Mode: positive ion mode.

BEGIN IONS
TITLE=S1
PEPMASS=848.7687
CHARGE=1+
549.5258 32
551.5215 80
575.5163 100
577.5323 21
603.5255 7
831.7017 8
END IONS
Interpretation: Ion formula C53H102NO6+; adduct and structure open. This scan alone may not settle the call. Retention time: 27.8 min.

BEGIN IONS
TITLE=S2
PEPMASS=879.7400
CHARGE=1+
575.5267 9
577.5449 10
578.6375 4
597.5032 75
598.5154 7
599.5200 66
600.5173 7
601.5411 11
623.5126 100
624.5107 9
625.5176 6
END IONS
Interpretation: Ion formula C55H100NaO6+; adduct and structure open. This scan alone may not settle the call. Retention time: 27.8 min.

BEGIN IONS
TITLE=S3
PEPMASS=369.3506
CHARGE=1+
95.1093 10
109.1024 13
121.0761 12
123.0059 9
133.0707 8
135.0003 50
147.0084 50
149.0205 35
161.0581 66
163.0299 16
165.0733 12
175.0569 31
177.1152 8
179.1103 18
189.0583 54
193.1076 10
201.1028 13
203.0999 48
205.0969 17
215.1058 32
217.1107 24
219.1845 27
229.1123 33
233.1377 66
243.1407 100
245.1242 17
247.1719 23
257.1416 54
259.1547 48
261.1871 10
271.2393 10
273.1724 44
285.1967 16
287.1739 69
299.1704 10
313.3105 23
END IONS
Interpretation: Ion formula C27H45+; adduct and structure open. This scan alone may not settle the call. Some main peaks are unassigned, so the spectrum may be mixed. Retention time: 27.8 min.

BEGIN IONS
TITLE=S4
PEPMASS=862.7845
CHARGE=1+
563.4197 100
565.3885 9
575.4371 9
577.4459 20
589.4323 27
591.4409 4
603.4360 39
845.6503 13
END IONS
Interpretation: Ion formula C54H104NO6+; adduct and structure open. This scan alone may not settle the call. Some main peaks are unassigned, so the spectrum may be mixed. Retention time: 27.8 min.

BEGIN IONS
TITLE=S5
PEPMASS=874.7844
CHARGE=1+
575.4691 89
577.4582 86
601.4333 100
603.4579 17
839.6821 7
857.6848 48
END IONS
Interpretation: Ion formula C55H104NO6+; adduct and structure open. This scan alone may not settle the call. Some main peaks are unassigned, so the spectrum may be mixed. Retention time: 27.9 min.

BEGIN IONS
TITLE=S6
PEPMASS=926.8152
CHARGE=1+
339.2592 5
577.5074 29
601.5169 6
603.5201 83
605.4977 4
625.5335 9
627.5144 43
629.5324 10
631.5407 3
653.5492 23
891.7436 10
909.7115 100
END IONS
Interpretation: Ion formula C59H108NO6+; adduct and structure open. This scan alone may not settle the call. Some main peaks are unassigned, so the spectrum may be mixed. Retention time: 27.9 min.

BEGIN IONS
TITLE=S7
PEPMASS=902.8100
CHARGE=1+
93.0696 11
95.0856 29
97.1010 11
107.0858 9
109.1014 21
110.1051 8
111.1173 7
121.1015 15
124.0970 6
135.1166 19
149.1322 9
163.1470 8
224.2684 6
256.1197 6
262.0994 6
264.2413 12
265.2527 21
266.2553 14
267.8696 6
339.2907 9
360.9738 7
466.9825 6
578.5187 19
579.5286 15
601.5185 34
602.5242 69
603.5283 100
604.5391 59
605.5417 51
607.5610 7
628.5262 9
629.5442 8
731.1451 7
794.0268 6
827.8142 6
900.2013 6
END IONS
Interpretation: Ion formula probably C57H106NO6+. The selected precursor is its M+2 isotope peak. Retention time: 28.0 min.

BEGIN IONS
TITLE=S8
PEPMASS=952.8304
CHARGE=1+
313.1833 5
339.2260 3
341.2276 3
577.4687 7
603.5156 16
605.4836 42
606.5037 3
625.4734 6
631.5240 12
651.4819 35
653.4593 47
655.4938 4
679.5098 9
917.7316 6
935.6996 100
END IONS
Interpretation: Ion formula probably C61H110NO6+. Some main peaks are unassigned, so the spectrum may be mixed. Retention time: 28.0 min.

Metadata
Sample origin: Homo sapiens
Instrument: LTQ Velos ETD
Clinical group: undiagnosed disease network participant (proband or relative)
Method: LC-MS/MS lipidomics, positive mode
Material: blood plasma
Title: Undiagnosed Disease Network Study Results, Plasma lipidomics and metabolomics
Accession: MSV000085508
